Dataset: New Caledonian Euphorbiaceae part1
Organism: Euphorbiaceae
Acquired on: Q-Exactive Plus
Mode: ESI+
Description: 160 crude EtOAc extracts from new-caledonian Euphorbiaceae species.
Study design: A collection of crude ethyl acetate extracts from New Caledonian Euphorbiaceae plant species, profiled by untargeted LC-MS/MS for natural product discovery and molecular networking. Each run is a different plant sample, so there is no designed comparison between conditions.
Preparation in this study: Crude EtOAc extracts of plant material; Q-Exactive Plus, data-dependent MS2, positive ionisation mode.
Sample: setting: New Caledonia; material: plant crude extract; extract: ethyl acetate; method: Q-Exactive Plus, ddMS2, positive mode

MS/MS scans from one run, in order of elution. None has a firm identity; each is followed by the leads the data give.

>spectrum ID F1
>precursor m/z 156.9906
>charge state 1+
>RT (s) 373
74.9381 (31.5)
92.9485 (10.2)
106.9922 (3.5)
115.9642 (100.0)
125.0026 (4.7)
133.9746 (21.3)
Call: Likely inorganic or metal-containing ion. Confidence 0.80.

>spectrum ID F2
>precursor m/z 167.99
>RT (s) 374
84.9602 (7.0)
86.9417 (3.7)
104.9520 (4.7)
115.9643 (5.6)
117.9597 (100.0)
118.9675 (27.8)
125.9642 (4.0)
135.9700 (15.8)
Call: Likely inorganic or metal-containing ion. Confidence 0.80.

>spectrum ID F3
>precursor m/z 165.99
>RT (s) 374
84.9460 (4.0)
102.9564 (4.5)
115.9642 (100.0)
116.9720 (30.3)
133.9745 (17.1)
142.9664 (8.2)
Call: Likely inorganic or metal-containing ion. Confidence 0.80.

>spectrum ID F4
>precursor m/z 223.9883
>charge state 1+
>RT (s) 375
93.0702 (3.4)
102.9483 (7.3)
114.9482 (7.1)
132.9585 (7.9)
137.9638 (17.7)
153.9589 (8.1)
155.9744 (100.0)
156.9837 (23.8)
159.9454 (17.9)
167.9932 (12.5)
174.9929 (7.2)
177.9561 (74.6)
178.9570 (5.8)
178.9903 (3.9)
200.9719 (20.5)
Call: Likely inorganic or metal-containing ion. Confidence 0.80.

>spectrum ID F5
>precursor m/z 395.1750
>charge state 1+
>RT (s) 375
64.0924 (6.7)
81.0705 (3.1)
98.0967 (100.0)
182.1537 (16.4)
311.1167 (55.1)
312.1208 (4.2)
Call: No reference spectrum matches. No confident formula. Small ions: 98.0967 C6H12N+.

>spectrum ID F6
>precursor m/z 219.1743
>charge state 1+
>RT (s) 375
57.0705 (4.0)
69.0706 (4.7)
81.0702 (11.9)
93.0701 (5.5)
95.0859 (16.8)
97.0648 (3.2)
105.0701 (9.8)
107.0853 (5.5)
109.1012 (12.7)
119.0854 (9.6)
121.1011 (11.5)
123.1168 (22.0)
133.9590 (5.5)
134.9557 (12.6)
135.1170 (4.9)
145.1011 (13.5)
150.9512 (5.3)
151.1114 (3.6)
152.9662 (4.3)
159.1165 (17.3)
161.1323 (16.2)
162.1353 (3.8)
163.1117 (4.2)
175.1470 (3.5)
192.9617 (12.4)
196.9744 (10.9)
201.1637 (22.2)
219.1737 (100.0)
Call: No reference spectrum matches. No confident formula. Small ions: 163.1117 C11H15O+, 151.1114 C10H15O+, 119.0854 C9H11+, 109.1012 C8H13+, 107.0853 C8H11+, 105.0701 C8H9+, 97.0648 C6H9O+, 95.0859 C7H11+, 93.0701 C7H9+, 81.0702 C6H9+.

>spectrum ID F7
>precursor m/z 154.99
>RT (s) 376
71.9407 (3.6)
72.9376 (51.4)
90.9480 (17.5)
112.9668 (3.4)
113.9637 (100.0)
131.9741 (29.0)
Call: Likely inorganic or metal-containing ion. Confidence 0.80.

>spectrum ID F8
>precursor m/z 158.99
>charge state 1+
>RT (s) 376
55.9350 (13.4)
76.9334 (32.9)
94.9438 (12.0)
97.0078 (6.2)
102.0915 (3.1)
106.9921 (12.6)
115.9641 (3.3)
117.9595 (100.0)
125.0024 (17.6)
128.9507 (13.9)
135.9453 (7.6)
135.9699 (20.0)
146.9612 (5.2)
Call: Likely inorganic or metal-containing ion. Confidence 0.80.

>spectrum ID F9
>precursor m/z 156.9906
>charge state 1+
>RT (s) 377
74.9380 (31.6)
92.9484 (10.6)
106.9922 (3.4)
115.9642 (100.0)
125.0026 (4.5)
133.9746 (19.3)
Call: Likely inorganic or metal-containing ion. Confidence 0.80.

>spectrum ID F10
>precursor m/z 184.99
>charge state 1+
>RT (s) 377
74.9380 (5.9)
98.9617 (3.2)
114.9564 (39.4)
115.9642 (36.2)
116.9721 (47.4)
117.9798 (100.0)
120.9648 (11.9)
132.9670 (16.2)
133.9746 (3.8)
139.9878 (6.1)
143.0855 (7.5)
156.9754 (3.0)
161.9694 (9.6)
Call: Likely inorganic or metal-containing ion. Confidence 0.80.

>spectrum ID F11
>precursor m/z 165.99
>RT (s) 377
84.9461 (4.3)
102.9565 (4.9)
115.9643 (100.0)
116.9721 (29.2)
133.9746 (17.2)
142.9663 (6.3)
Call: Likely inorganic or metal-containing ion. Confidence 0.80.

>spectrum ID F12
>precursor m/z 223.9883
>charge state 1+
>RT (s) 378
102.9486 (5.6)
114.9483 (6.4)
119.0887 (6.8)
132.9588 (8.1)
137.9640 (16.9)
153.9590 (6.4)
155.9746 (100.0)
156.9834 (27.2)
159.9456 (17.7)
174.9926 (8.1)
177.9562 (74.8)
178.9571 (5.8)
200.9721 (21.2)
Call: Likely inorganic or metal-containing ion. Confidence 0.80.

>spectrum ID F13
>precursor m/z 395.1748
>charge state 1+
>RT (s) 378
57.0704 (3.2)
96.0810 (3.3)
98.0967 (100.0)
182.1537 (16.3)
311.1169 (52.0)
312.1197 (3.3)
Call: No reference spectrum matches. No confident formula. Small ions: 98.0967 C6H12N+.

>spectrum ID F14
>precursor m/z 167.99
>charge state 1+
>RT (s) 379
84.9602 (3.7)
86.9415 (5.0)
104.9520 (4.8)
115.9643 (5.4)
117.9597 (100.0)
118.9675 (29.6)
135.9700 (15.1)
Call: Likely inorganic or metal-containing ion. Confidence 0.80.

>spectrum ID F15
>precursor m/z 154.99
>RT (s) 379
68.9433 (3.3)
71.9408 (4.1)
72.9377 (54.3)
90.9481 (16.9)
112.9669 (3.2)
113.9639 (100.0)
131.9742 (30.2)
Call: Likely inorganic or metal-containing ion. Confidence 0.80.
